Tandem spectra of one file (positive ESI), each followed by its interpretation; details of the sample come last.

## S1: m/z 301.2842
strong (>30%): 240.232 [C15H30NO+ loss of C2H7NO]
medium (5-30%): 241.235 284.236
weak (<5%): 260.164 261.127
Call: [M+H]+ of C17H36N2O2; probably lauramidopropyl dimethylamine oxide, CCCCCCCCCCCC(=O)NCCC[N+](C)(C)[O-] or a near isomer. Likely class: Fatty Acyls. Estimated probability 0.75. Retention time: 8.7 min.
Possible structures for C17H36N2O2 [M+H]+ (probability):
lauramidopropyl dimethylamine oxide, CCCCCCCCCCCC(=O)NCCC[N+](C)(C)[O-] (0.75)
none of these (0.25)

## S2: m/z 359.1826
strong (>30%): 359.183 [precursor]
medium (5-30%): 81.070 [C6H9+] 93.070 [C7H9+] 107.085 [C8H11+] 109.101 [C8H13+] 119.085 [C9H11+] 130.086 133.101 [C10H13+] 181.049 [C9H9O4+ loss of C12H18O] 278.173
weak (<5%): 95.049 [C6H7O+] 161.096 [C11H13O+ loss of C10H14O4] 197.133 [C15H17+ loss of C6H10O5] 211.148 [C16H19+ loss of C5H8O5]
Call: Tentative composition C21H27O5+. A better scan would help confirm this. Estimated probability 0.76. Retention time: 8.7 min.

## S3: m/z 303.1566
strong (>30%): 286.252 303.157 [precursor]
medium (5-30%): 91.054 [C7H7+] 95.085 [C7H11+] 107.086 [C8H11+ loss of C10H12O4] 113.060 [C6H9O2+ loss of C12H14O2] 133.101 [C10H13+ loss of C8H10O4] 157.101 [C12H13+ loss of C6H10O4] 243.138 [C16H19O2+ loss of C2H4O2] 245.117 [C15H17O3+ loss of C3H6O] 259.171 [C17H23O2+ loss of CO2] 263.145 285.149 [C18H21O3+ loss of H2O] 285.240
Call: Tentative composition C18H23O4+. A better scan would help confirm this. Estimated probability 0.78. Retention time: 8.7 min.

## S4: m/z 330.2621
strong (>30%): 95.049 [C6H7O+] 127.075 [C7H11O2+] 171.138 [C10H19O2+ loss of C8H17NO2] 221.153 267.196 [C16H27O3+ loss of C2H9NO]
medium (5-30%): 119.086 [C9H11+] 121.101 [C9H13+] 124.087 165.114 203.142 207.123 253.180 [C15H25O3+ loss of C3H11NO] 277.179 295.190
Call: C18H36NO4+; most likely C18H32O4 as [M+NH4]+. No structure assigned. A better scan would help confirm this. Estimated probability 0.71. Retention time: 8.8 min.

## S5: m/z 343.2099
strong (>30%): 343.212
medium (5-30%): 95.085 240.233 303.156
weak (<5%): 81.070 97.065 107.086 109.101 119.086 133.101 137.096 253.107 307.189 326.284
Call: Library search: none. No formula scored well. Neutral losses: 2 H2O to 307.189. Low-mass fragments fit 133.101 C10H13+, 119.086 C9H11+, 109.101 C8H13+, 107.086 C8H11+, 95.085 C7H11+, 81.070 C6H9+. Retention time: 8.8 min.

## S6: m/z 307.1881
strong (>30%): 307.187 [precursor]
weak (<5%): 84.960 99.044 [C5H7O2+] 101.060 [C5H9O2+] 107.085 [C8H11+] 117.091 [C6H13O2+ loss of C10H15NaO2] 119.086 [C9H11+ loss of C7H17NaO4] 121.101 [C9H13+ loss of C7H15NaO4] 171.138 [C10H19O2+ loss of C6H9NaO2] 225.044 263.146 269.033 275.162 [C15H24NaO3+ loss of CH4O] 289.180
Call: C16H28NaO4+; most likely C16H28O4 as [M+Na]+. No structure assigned. Estimated probability 0.90. Retention time: 8.8 min.

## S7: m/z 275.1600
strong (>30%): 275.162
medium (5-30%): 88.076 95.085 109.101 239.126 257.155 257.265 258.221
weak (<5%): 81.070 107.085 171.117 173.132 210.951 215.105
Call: Ion formula C15H24NaO3+; adduct and structure open. This ion alone may not settle the call. Retention time: 8.8 min.

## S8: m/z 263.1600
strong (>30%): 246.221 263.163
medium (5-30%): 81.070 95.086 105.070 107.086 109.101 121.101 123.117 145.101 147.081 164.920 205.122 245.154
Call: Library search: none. No formula scored well. Low-mass fragments fit 123.117 C9H15+, 121.101 C9H13+, 109.101 C8H13+, 107.086 C8H11+, 95.086 C7H11+, 81.070 C6H9+. Retention time: 8.8 min.

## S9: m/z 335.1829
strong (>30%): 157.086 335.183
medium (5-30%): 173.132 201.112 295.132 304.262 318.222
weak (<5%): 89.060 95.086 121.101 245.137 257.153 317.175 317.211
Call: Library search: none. No formula scored well. Low-mass fragments fit 173.132 C13H17+, 121.101 C9H13+, 95.086 C7H11+, 89.060 C4H9O2+. Retention time: 8.8 min.

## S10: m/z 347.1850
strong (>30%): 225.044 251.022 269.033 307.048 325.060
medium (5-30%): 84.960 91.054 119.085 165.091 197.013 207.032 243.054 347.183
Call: Tentative composition C20H27O5+. A better scan would help confirm this. Much of the strong signal is not assigned to this ion. Retention time: 8.9 min.

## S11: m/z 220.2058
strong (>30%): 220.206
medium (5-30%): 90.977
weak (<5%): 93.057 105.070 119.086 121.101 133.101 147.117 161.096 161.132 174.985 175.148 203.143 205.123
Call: Tentative composition C15H26N+. A better scan would help confirm this. Retention time: 8.9 min.

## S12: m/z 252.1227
strong (>30%): 196.060 [C9H10NO4+ loss of C4H8] 224.092 [C11H14NO4+ loss of C2H4] 252.123 [precursor]
medium (5-30%): 177.091 [C11H13O2+ loss of C2H5NO2] 195.102 [C11H15O3+ loss of C2H3NO] 197.064 225.095
weak (<5%): 153.091 [C9H13O2+ loss of C4H5NO2] 178.050 [C9H8NO3+ loss of C4H10O]
Call: [M+H]+ of C13H17NO4; best candidate, uncertain: CCOC(=O)c1cc(C(=O)OCC)c(C)nc1C. Likely class: Pyridines and derivatives. Estimated probability 0.70. Retention time: 8.9 min.
Possible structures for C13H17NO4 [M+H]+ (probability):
CCOC(=O)c1cc(C(=O)OCC)c(C)nc1C (0.70)
diethyl 2-ethylpyridine-3,5-dicarboxylate, CCOC(=O)c1cnc(CC)c(C(=O)OCC)c1 (0.08)
none of these (0.22)

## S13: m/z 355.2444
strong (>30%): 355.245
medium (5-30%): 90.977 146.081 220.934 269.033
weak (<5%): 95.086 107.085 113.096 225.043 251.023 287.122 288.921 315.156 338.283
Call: Ion formula C18H36NaO5+; adduct and structure open. This ion alone may not settle the call. Retention time: 8.9 min.

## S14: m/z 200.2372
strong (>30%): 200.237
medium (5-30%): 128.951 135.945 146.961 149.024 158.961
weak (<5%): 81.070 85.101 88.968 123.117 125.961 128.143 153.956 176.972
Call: Tentative composition C13H30N+. This spectrum alone may not be enough to confirm it. Retention time: 8.9 min.

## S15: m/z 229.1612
strong (>30%): 229.162 [precursor]
medium (5-30%): 95.086 [C7H11+ loss of C6H14OS] 109.101 [C8H13+ loss of C5H12OS] 123.117 [C9H15+ loss of C4H10OS]
weak (<5%): 77.006 [C2H5OS+ loss of C11H20] 81.070 [C6H9+ loss of C7H16OS] 83.086 [C6H11+ loss of C7H14OS] 91.021 [C3H7OS+ loss of C10H18] 97.101 [C7H13+ loss of C6H12OS] 111.117 [C8H15+ loss of C5H10OS] 148.087 179.179 [C13H23+ loss of H2OS] 187.112 211.111
Call: Tentative composition C13H25OS+. Estimated probability 0.67. Retention time: 8.9 min.

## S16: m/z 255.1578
strong (>30%): 181.086 [C10H13O3+ loss of C4H10O] 199.097 [C10H15O4+ loss of C4H8] 255.158 [precursor]
medium (5-30%): 105.070 [C8H9+ loss of C6H14O4] 125.023 [C6H5O3+ loss of C8H18O] 135.102 [C6H15O3+ loss of C8H8O] 143.034 [C6H7O4+ loss of C8H16] 153.091 [C9H13O2+ loss of C5H10O2] 167.143 [C11H19O+ loss of C3H4O3] 182.089 185.119 195.138 [C12H19O2+ loss of C2H4O2] 200.100 237.148 [C14H21O3+ loss of H2O]
Call: Tentative composition C14H23O4+. A better scan would help confirm this. Estimated probability 0.79. Retention time: 9.0 min.

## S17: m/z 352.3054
strong (>30%): 115.112 [C7H15O+] 117.091 [C6H13O2+] 173.154 [C10H21O2+ loss of C8H21NO3] 307.247 [C16H35O5+ loss of C2H7N]
medium (5-30%): 97.101 [C7H13+] 101.096 [C6H13O+] 116.115 174.157 175.133 [C9H19O3+ loss of C9H23NO2] 230.140 308.251 334.254 352.303 [precursor]
weak (<5%): 231.195
Call: C18H42NO5+; most likely C18H38O5 as [M+NH4]+. No structure assigned. Estimated probability 0.86. Retention time: 9.0 min.
Possible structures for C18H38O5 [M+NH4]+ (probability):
1-[2-[2-[2-(2-ethoxypropoxy)propoxy]propoxy]propoxy]butane, CCCCOCC(C)OCC(C)OCC(C)OCC(C)OCC (0.14)
none of these (0.86)

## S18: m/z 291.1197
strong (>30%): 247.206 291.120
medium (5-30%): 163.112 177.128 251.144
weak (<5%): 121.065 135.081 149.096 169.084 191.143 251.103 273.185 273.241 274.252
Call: Tentative composition C14H20NaO5+. This spectrum alone may not be enough to confirm it. Retention time: 9.0 min.

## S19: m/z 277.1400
strong (>30%): 93.070 [C7H9+ loss of C7H13NaO4] 105.070 [C8H9+ loss of C6H13NaO4] 107.086 [C8H11+ loss of C6H11NaO4] 121.101 [C9H13+ loss of C5H9NaO4] 131.086 [C10H11+ loss of C4H11NaO4] 149.096 [C10H13O+ loss of C4H9NaO3] 150.104 [C10H14O+•] 171.138 [C10H19O2+ loss of C4H3NaO2] 260.237 261.152 273.064 277.142 [precursor]
medium (5-30%): 213.923 235.169
Call: Tentative composition C14H22NaO4+. This ion alone may not settle the call. Estimated probability 0.72. Retention time: 9.0 min.

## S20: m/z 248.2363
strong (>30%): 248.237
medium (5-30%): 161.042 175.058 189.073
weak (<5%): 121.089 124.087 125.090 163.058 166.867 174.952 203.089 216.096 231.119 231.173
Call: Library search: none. No formula scored well. Retention time: 9.0 min.

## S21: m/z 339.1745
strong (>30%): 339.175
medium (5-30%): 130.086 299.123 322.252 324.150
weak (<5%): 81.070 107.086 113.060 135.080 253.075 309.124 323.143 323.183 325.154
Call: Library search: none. No formula scored well. Low-mass fragments fit 107.086 C8H11+, 81.070 C6H9+. Retention time: 9.0 min.

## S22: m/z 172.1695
strong (>30%): 172.170 [precursor]
medium (5-30%): 88.076 [C4H10NO+ loss of C6H12] 102.091 [C5H12NO+ loss of C5H10] 122.019 148.977 150.014
weak (<5%): 95.086 [C7H11+ loss of C3H11NO] 99.003 100.112 [C6H14N+ loss of C4H8O] 109.101 [C8H13+ loss of C2H9NO] 116.107 [C6H14NO+ loss of C4H8] 130.061 130.967 132.004
Call: [M+H]+ of C10H21NO; best candidate, uncertain: Decanamide, CCCCCCCCCC(N)=O. Estimated probability 0.67. Retention time: 9.0 min.
Possible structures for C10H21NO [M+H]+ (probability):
Decanamide, CCCCCCCCCC(N)=O (0.67)
none of these (0.33)

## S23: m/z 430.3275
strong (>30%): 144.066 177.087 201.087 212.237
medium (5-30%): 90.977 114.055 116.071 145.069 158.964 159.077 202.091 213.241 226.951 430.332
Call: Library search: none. Tentative formulas, best first: C22H44N3O5+ (71% of fragment height). Low-mass fragments fit 144.066 C6H10NO3+, 116.071 C5H10NO2+, 114.055 C5H8NO2+. Retention time: 9.0 min.

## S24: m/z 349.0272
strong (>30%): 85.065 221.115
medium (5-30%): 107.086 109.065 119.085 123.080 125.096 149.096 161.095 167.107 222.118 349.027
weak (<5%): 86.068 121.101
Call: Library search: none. No formula scored well. Low-mass fragments fit 119.085 C9H11+, 107.086 C8H11+. Retention time: 9.1 min.

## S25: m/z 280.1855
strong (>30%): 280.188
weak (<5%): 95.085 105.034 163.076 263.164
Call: Likely inorganic or metal-containing ion. A better scan would help confirm this. Estimated probability 0.57. Retention time: 9.1 min.

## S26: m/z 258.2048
strong (>30%): 226.180 [C13H24NO2+ loss of CH4O]
medium (5-30%): 81.070 [C6H9+ loss of C8H19NO3] 83.086 [C6H11+ loss of C8H17NO3] 95.086 [C7H11+ loss of C7H17NO3] 97.101 [C7H13+ loss of C7H15NO3] 107.086 [C8H11+ loss of C6H17NO3] 121.101 [C9H13+ loss of C5H15NO3] 163.148 [C12H19+ loss of C2H9NO3] 173.133 [C13H17+ loss of CH11NO3] 180.175 [C12H22N+ loss of C2H6O3] 181.159 [C12H21O+ loss of C2H7NO2] 227.184
weak (<5%): 93.070 [C7H9+ loss of C7H19NO3] 181.178
Call: C14H28NO3+; most likely C14H27NO3 as [M+H]+. No structure assigned. Estimated probability 0.90. Retention time: 9.1 min.

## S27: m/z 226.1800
strong (>30%): 81.070 [C6H9+ loss of C7H15NO2] 90.977 100.112 [C6H14N+ loss of C7H10O2] 180.175 [C12H22N+ loss of CH2O2] 226.180 [precursor]
medium (5-30%): 83.086 [C6H11+ loss of C7H13NO2] 91.054 [C7H7+ loss of C6H17NO2] 95.086 [C7H11+ loss of C6H13NO2] 97.101 [C7H13+ loss of C6H11NO2] 107.086 [C8H11+ loss of C5H13NO2] 121.101 [C9H13+ loss of C4H11NO2] 163.148 [C12H19+ loss of CH5NO2] 195.101 209.166
Call: Tentative composition C13H24NO2+. Estimated probability 0.88. Retention time: 9.1 min.

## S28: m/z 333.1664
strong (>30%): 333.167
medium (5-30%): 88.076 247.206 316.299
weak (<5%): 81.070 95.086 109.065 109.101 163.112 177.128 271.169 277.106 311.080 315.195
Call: Tentative composition C17H26NaO5+. A better scan would help confirm this. Retention time: 9.1 min.

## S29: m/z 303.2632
strong (>30%): 226.180 [C13H24NO2+ loss of C3H11NO]
medium (5-30%): 122.081 [C4H12NO3+ loss of C12H23N] 163.148 [C12H19+ loss of C4H16N2O3] 180.175 227.184 258.206 [C14H28NO3+ loss of C2H7N] 259.189 286.252
weak (<5%): 173.133 181.159 263.141 287.167
Call: Tentative composition C16H35N2O3+. Estimated probability 0.60. Retention time: 9.1 min.

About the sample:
Source given for the study: environmental samples
Acquired on: Q Exactive
Preparation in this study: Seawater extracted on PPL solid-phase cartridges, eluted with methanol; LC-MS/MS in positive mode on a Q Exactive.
Method: positive mode
Extract: PPL solid-phase extraction
Material: seawater dissolved organic matter
Project: Marine DOM Hawaii K-Bay Survey
